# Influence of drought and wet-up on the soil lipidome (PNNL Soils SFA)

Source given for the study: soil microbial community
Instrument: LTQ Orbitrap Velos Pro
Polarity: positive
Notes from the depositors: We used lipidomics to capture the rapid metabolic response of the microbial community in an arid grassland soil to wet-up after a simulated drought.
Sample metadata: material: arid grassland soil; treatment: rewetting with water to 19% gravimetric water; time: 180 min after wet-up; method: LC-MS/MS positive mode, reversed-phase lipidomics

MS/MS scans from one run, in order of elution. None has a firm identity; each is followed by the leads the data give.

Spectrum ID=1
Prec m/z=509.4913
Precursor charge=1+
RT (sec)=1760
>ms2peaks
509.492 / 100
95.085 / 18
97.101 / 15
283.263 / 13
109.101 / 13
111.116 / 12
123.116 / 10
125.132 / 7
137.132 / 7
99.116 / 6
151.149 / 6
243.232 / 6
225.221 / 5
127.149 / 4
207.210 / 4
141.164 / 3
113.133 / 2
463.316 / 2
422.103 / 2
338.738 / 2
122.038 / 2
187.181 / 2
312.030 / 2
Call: Best ion formula, uncertain: C33H65O3+. Possibly formed in the source.
Peak assignments: 95.085 C7H11+; 97.101 C7H13+; 99.116 C7H15+; 109.101 C8H13+; 111.116 C8H15+; 113.133 C8H17+; 123.116 C9H15+; 125.132 C9H17+; 127.149 C9H19+; 137.132 C10H17+; 141.164 C10H21+; 151.149 C11H19+; 207.210 C15H27+; 225.221 C15H29O+; 243.232 C15H31O2+; 283.263 C18H35O2+; 509.492 C33H65O3+ (precursor)

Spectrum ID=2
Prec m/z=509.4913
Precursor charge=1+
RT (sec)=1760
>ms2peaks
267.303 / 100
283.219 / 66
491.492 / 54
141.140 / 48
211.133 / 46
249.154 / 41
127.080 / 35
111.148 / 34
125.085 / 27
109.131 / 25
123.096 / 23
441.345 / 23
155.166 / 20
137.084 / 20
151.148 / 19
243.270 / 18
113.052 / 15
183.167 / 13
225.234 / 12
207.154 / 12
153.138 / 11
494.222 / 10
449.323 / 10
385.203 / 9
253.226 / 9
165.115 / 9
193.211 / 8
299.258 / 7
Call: Best ion formula, uncertain: C33H65O3+. Possibly formed in the source. Much of the strong signal is not assigned to this ion.

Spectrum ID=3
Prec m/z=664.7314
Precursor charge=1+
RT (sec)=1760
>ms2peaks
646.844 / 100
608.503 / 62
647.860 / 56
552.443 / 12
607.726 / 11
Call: Reads as inorganic or metal-containing ion.

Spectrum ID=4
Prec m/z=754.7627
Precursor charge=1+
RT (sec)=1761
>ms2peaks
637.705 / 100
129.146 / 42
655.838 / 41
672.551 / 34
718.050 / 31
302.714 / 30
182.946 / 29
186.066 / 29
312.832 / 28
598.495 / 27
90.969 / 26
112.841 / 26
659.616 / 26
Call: Best ion formula, uncertain: C48H100NO4+. A better scan would help confirm this.

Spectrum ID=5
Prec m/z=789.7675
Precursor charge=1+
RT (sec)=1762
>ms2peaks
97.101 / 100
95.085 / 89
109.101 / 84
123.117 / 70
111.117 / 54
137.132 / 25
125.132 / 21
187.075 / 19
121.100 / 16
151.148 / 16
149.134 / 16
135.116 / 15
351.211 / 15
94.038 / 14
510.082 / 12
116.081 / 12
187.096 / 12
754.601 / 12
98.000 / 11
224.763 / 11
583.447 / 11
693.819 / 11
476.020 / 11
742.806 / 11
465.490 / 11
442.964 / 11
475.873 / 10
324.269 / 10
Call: Best ion formula, uncertain: C52H101O4+. This ion alone may not settle the call.
Peak assignments: 95.085 C7H11+; 97.101 C7H13+; 98.000 C4H2O3+•; 109.101 C8H13+; 111.117 C8H15+; 121.100 C9H13+; 123.117 C9H15+; 125.132 C9H17+; 135.116 C10H15+; 137.132 C10H17+; 151.148 C11H19+; 187.096 C9H15O4+

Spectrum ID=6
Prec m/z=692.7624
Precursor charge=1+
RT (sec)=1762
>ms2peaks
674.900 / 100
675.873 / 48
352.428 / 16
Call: Reads as inorganic or metal-containing ion.

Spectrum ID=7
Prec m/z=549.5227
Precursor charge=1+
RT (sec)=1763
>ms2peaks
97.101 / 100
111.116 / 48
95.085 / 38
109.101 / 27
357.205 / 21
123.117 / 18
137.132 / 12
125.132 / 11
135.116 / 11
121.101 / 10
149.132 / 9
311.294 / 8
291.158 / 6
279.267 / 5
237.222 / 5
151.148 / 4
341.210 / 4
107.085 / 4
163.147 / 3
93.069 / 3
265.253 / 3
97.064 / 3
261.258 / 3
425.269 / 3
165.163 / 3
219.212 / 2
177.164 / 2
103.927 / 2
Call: Best ion formula, uncertain: C36H69O3+.
Peak assignments: 95.085 C7H11+; 97.101 C7H13+; 109.101 C8H13+; 111.116 C8H15+; 121.101 C9H13+; 123.117 C9H15+; 125.132 C9H17+; 135.116 C10H15+; 137.132 C10H17+; 149.132 C11H17+; 151.148 C11H19+; 279.267 C19H35O+; 311.294 C20H39O2+

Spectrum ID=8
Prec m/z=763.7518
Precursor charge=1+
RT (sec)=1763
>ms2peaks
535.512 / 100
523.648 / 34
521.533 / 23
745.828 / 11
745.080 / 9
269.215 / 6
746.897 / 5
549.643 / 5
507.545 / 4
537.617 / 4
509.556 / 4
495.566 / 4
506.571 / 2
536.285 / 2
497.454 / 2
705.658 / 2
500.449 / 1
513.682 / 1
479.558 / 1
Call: Best ion formula, uncertain: C50H99O4+. A better scan would help confirm this.

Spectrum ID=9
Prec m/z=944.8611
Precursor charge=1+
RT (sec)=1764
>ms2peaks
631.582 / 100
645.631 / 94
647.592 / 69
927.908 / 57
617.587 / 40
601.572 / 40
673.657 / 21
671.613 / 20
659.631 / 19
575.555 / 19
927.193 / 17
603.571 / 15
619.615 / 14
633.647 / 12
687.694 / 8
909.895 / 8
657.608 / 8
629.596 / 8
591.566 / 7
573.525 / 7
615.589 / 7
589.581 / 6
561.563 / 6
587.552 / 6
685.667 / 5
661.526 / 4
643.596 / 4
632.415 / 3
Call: Ion formula C60H114NO6+; adduct and structure open.

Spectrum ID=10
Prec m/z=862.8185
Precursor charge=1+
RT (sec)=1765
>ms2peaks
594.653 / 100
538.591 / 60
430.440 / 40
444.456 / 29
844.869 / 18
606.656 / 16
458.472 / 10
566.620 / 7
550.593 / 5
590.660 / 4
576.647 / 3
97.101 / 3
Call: Best ion formula, uncertain: C55H108NO5+.
Peak assignments: 430.440 C30H56N+; 444.456 C31H58N+; 458.472 C32H60N+; 538.591 C36H76NO+; 550.593 C37H76NO+; 566.620 C38H80NO+; 594.653 C40H84NO+; 606.656 C41H84NO+

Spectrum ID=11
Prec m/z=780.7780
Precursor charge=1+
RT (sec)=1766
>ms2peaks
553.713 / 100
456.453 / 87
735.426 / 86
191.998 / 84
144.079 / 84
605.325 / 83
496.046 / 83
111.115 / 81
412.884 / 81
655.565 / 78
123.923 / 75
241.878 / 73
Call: Best ion formula, uncertain: C50H102NO4+.

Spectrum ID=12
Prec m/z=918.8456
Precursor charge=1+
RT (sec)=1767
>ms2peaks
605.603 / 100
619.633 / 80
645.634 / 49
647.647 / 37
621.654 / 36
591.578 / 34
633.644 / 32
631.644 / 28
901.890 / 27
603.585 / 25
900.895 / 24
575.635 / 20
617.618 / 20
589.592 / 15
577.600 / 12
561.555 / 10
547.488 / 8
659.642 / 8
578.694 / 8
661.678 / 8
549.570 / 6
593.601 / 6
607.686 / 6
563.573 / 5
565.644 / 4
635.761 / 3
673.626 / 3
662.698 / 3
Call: Best ion formula, uncertain: C58H112NO6+.

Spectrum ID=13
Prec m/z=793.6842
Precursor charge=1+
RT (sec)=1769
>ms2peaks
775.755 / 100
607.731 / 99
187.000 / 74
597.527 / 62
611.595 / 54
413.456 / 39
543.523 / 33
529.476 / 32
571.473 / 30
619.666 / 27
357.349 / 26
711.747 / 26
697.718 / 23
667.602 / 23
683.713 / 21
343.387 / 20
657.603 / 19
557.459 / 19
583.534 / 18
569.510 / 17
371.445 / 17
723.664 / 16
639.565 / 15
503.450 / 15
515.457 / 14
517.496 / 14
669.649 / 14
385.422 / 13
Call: Ion formula C56H89O2+; adduct and structure open. A better scan would help confirm this. Much of the strong signal is not assigned to this ion.

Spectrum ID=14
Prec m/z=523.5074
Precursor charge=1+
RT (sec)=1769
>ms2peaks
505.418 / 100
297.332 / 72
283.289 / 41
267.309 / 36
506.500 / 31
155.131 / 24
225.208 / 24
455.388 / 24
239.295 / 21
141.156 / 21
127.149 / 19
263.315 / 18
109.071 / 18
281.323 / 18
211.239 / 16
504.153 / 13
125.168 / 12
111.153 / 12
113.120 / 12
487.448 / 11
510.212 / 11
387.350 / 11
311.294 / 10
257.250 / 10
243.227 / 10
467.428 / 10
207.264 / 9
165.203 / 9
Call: Best ion formula, uncertain: C34H67O3+. A better scan would help confirm this.

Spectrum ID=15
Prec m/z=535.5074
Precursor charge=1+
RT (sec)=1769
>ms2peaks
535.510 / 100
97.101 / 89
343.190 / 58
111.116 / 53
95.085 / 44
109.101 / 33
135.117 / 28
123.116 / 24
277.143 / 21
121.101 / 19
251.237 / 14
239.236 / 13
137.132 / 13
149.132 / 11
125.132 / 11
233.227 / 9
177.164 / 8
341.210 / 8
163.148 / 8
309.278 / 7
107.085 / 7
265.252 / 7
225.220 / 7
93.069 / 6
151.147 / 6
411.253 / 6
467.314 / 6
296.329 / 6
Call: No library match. Formula: undetermined. Small ions: 163.148 C12H19+, 151.147 C11H19+, 149.132 C11H17+, 137.132 C10H17+, 135.117 C10H15+, 125.132 C9H17+, 123.116 C9H15+, 121.101 C9H13+, 111.116 C8H15+, 109.101 C8H13+, 107.085 C8H11+, 97.101 C7H13+, 95.085 C7H11+, 93.069 C7H9+.

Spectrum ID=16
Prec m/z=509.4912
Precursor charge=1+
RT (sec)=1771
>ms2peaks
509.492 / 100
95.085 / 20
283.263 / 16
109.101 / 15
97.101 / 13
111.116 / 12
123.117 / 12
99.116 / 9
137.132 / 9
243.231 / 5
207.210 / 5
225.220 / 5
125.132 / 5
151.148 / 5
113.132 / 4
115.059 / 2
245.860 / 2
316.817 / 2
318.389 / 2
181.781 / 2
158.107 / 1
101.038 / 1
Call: Best ion formula, uncertain: C33H65O3+.
Peak assignments: 95.085 C7H11+; 97.101 C7H13+; 99.116 C7H15+; 109.101 C8H13+; 111.116 C8H15+; 113.132 C8H17+; 123.117 C9H15+; 125.132 C9H17+; 137.132 C10H17+; 151.148 C11H19+; 207.210 C15H27+; 225.220 C15H29O+; 243.231 C15H31O2+; 283.263 C18H35O2+; 509.492 C33H65O3+ (precursor)

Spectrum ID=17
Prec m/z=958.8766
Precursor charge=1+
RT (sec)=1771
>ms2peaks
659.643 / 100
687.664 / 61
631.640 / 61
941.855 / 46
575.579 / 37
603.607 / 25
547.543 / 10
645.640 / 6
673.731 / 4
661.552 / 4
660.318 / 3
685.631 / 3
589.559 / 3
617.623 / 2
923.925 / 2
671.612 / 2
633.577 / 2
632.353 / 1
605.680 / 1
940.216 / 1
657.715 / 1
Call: Ion formula C61H116NO6+; adduct and structure open.

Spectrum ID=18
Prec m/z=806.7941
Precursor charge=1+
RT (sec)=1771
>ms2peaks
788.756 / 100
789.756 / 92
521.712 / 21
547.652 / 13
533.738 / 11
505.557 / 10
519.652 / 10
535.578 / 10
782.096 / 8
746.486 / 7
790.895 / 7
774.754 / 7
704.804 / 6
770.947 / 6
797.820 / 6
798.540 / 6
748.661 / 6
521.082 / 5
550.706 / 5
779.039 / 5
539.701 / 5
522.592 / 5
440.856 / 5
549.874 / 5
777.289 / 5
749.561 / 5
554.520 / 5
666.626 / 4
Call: Best ion formula, uncertain: C52H104NO4+. A better scan would help confirm this.

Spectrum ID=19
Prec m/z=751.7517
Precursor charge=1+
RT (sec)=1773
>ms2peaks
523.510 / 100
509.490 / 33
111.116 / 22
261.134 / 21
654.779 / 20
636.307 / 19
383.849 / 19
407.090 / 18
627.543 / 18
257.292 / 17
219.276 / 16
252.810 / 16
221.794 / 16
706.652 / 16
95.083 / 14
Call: Best ion formula, uncertain: C49H99O4+.
